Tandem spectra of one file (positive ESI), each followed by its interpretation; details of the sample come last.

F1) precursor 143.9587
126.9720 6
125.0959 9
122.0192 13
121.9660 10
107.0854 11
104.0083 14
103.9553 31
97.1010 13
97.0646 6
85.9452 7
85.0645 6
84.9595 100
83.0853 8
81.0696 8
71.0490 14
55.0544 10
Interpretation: No confident formula. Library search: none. tR 4.1 min.

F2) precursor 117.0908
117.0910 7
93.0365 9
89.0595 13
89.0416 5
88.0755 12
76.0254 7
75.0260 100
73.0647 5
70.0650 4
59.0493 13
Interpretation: Composition C6H13O2+; not identified further. A better scan would help confirm this. Some main peaks are unassigned, so the spectrum may be mixed. tR 4.1 min.

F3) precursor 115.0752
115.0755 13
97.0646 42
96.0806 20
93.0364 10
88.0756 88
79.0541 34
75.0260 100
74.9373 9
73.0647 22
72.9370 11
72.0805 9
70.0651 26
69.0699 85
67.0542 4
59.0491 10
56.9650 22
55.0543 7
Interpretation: Mass differences fit H2O to 97.0646, 2 H2O to 79.0541, C2H2O to 73.0647, CH2O2 to 69.0699. By mass alone: 70.0651 C4H8N+, 69.0699 C5H9+, 59.0491 C3H7O+, 55.0543 C4H7+. No confident formula. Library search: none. tR 4.1 min.

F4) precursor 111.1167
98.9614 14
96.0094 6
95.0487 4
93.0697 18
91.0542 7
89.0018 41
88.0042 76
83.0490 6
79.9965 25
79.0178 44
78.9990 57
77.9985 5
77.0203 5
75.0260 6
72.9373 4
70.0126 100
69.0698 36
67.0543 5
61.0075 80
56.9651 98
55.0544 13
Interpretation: Ion formula probably C8H15+. This spectrum alone may not be enough to confirm it. Some main peaks are unassigned, so the spectrum may be mixed. tR 4.1 min.

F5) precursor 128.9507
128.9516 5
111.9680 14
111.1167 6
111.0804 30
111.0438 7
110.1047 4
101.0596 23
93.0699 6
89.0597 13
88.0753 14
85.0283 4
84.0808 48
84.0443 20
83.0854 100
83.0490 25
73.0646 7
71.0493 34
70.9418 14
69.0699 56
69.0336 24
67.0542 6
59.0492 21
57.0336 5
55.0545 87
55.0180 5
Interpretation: No confident formula. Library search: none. tR 4.1 min.

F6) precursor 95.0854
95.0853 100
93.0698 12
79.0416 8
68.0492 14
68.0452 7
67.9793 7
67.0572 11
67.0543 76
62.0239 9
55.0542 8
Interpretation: Ion formula probably C7H11+. A better scan would help confirm this. tR 4.1 min.
Peak assignments: 55.0542: C4H7+ loss of C3H4 | 67.0543: C5H7+ loss of C2H4 | 95.0853: C7H11+ precursor

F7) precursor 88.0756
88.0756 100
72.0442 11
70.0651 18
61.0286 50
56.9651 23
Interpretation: Likely formula C4H9NO ([M+H]+, ion C4H10NO+). tR 4.1 min.

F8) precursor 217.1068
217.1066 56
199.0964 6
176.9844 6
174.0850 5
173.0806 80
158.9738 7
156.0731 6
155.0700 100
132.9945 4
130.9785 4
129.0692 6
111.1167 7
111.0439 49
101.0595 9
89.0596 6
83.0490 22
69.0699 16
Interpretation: Tentatively Lactone G (AA-DEG), O=C1CCCCC(=O)OCCOCCO1 (C10H16O5, [M+H]+). tR 4.1 min.
Ranked candidates for C10H16O5 [M+H]+: Lactone G (AA-DEG), O=C1CCCCC(=O)OCCOCCO1: 61% | not listed: 39%
Peak assignments: 69.0699: C5H9+ | 83.0490: C5H7O+ | 89.0596: C4H9O2+ | 101.0595: C5H9O2+ | 111.0439: C6H7O2+ | 111.1167: C8H15+ | 155.0700: C8H11O3+ loss of C2H6O2 | 173.0806: C8H13O4+ loss of C2H4O | 199.0964: C10H15O4+ loss of H2O | 217.1066: C10H17O5+ precursor

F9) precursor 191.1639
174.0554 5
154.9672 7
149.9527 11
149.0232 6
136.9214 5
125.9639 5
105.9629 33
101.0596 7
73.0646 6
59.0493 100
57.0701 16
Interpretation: Likely formula C10H22O3 ([M+H]+, ion C10H23O3+). Likely class: Organooxygen compounds. tR 4.1 min.
Ranked candidates for C10H22O3 [M+H]+: 1-(1-butoxypropan-2-yloxy)propan-2-ol, CCCCOCC(C)OCC(C)O: 18% | 2-(2-butoxypropoxy)propan-1-ol, CCCCOC(C)COC(C)CO: 5% | not listed: 77%
Peak assignments: 57.0701: C4H9+ | 59.0493: C3H7O+ | 73.0646: C4H9O+ | 101.0596: C5H9O2+ loss of C5H14O

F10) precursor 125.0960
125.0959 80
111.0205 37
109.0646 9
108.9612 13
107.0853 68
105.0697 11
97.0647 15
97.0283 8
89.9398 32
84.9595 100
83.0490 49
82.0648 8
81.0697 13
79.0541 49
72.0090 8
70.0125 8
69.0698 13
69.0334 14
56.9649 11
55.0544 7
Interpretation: Likely formula C8H12O ([M+H]+, ion C8H13O+). tR 4.1 min.
Ranked candidates for C8H12O [M+H]+: 2,3-Dimethyl-2-cyclohexen-1-one, CC1=C(C)C(=O)CCC1: 13% | 6-methylcyclohept-2-en-1-one, CC1CCC=CC(=O)C1: 6% | 1-Acetyl-1-cyclohexene, CC(=O)C1=CCCCC1: 5% | not listed: 76%
Peak assignments: 55.0544: C4H7+ loss of C4H6O | 69.0334: C4H5O+ loss of C4H8 | 69.0698: C5H9+ loss of C3H4O | 79.0541: C6H7+ loss of C2H6O | 81.0697: C6H9+ loss of C2H4O | 83.0490: C5H7O+ loss of C3H6 | 97.0647: C6H9O+ loss of C2H4 | 107.0853: C8H11+ loss of H2O | 109.0646: C7H9O+ loss of CH4 | 125.0959: C8H13O+ precursor

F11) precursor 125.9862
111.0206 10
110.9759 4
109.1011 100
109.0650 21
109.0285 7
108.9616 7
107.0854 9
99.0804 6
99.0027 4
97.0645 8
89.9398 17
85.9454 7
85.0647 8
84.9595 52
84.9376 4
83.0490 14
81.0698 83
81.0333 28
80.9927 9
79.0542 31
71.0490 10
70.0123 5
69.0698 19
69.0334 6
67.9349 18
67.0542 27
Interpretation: No confident formula. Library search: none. tR 4.1 min.

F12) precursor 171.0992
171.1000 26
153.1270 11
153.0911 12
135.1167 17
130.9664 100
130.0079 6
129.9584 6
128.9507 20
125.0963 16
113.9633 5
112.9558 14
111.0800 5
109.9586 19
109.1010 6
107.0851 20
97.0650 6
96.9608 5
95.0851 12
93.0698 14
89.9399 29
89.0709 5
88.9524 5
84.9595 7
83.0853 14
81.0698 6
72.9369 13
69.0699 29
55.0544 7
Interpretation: Composition C7H16NaO3+; not identified further. Another ion of the same compound would help confirm this. Some main peaks are unassigned, so the spectrum may be mixed. tR 4.2 min.

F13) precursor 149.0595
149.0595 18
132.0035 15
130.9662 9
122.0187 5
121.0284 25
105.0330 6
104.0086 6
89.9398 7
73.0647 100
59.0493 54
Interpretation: Composition C9H9O2+; not identified further. tR 4.2 min.

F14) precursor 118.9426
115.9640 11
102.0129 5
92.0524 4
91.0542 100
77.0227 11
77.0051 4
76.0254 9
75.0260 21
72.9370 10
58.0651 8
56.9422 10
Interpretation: Mass differences fit CH2O2 to 72.9370. No confident formula. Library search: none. tR 4.2 min.

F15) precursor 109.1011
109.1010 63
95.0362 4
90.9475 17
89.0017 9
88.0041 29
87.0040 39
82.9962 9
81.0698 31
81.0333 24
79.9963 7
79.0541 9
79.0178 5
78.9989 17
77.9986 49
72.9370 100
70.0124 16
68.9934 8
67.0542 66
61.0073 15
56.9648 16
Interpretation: Ion formula probably C8H13+. Some main peaks are unassigned, so the spectrum may be mixed. tR 4.2 min.

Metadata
The study covers: Aspergillaceae sp., Meruliaceae sp.
Instrument: Q Exactive Plus
Material: unwetted wood shavings
Extract: 50/50 methanol/water
Study: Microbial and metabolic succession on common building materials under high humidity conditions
Tags: metabolomics, built environment, wood
Repository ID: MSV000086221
